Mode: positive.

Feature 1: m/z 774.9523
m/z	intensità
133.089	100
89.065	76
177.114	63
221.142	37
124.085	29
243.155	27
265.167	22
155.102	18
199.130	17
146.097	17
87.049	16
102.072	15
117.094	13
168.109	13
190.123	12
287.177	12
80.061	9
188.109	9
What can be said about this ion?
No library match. No confident formula. Fragments with one fitting formula: 146.097 C10H12N+. Observed at 4.2 min.

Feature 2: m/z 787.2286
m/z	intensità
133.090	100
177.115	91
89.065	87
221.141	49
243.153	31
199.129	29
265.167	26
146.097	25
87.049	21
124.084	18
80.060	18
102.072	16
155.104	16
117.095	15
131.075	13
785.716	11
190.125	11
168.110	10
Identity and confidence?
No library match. No confident formula. Fragments with one fitting formula: 146.097 C10H12N+. Observed at 4.2 min.

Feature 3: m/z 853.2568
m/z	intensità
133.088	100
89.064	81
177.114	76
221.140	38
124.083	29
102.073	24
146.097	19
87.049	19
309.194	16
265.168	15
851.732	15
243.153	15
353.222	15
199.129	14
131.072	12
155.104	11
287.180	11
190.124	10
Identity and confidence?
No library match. No confident formula. Fragments with one fitting formula: 146.097 C10H12N+. Observed at 4.3 min.

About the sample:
Species: Homo sapiens
Instrument: impact
Method: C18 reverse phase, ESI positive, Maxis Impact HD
Time: day 6
Extract: ethanol-water (9:1)
Material: feces
Clinical group: healthy
Title: Malawi Legume Study
Tags: Stool, metabolomics
Accession: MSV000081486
